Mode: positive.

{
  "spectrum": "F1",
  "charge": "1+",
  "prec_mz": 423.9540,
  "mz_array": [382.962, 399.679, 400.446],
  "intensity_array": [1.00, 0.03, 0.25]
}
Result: Likely inorganic or metal-containing ion. tR 10.0 min. Energy setting: 35.

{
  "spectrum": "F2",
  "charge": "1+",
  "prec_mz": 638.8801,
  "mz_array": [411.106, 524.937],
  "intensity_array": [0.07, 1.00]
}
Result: Likely inorganic or metal-containing ion. This scan alone may not settle the call. tR 9.6 min. Energy setting: 35.

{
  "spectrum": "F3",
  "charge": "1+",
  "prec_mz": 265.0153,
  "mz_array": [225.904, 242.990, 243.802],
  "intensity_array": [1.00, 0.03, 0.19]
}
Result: Likely inorganic or metal-containing ion. This scan alone may not settle the call. tR 9.5 min. Energy setting: 35.

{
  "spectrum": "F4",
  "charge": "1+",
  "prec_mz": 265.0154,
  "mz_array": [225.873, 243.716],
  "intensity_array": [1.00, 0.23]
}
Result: Likely inorganic or metal-containing ion. This scan alone may not settle the call. tR 9.9 min. Energy setting: 35.

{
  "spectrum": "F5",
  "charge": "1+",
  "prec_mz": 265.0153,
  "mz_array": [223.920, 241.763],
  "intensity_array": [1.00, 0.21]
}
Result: Likely inorganic or metal-containing ion. This scan alone may not settle the call. tR 9.8 min. Energy setting: 35.

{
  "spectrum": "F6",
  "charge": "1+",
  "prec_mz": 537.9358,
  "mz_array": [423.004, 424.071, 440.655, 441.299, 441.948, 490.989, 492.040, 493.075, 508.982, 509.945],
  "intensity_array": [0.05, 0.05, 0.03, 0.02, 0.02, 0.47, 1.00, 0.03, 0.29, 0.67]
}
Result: Likely inorganic or metal-containing ion. This scan alone may not settle the call. tR 10.0 min. Energy setting: 35.

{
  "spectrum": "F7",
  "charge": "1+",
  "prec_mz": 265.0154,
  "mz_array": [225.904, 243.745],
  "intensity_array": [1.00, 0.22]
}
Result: Likely inorganic or metal-containing ion. This scan alone may not settle the call. tR 10.0 min. Energy setting: 35.

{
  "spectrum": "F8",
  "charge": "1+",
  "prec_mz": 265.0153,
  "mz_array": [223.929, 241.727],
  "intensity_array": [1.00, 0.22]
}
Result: Likely inorganic or metal-containing ion. This scan alone may not settle the call. tR 9.8 min. Energy setting: 35.

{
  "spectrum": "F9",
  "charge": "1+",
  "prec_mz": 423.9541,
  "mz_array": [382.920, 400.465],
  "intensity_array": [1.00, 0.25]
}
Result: Likely inorganic or metal-containing ion. This scan alone may not settle the call. tR 9.6 min. Energy setting: 35.

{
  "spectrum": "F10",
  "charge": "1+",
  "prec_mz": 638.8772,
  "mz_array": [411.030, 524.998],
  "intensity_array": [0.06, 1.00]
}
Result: Likely inorganic or metal-containing ion. This scan alone may not settle the call. tR 10.0 min. Energy setting: 35.

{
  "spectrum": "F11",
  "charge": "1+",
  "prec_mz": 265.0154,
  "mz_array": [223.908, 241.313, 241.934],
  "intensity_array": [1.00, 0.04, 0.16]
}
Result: Likely inorganic or metal-containing ion. This scan alone may not settle the call. tR 9.9 min. Energy setting: 35.

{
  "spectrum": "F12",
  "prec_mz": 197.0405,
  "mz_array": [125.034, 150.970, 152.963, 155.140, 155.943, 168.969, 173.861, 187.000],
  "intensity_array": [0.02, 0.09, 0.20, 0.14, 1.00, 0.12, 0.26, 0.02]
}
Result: Likely inorganic or metal-containing ion. tR 9.7 min. Energy setting: 35.

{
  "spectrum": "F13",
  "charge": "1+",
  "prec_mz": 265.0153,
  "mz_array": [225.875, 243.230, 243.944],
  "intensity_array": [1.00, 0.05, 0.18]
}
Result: Likely inorganic or metal-containing ion. This scan alone may not settle the call. tR 9.8 min. Energy setting: 35.

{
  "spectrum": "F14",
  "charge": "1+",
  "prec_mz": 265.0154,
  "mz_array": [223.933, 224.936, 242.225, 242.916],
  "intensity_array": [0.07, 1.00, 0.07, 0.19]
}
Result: Likely inorganic or metal-containing ion. tR 10.0 min. Energy setting: 35.

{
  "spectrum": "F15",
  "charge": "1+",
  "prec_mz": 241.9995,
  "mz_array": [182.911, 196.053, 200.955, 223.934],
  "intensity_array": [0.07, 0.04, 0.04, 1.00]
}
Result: Likely inorganic or metal-containing ion. This scan alone may not settle the call. tR 9.9 min. Energy setting: 35.

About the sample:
Listed for the study as a whole: Petroselinum crispum, blank sample
Instrument: LTQ-FT (Thermo Fisher Scientific)
Sample metadata: organism: Petroselinum crispum; treatment: cultivation shelf grown, 34S labeled; tissue: root
Title: LC-MS analysis of parsley
Accession: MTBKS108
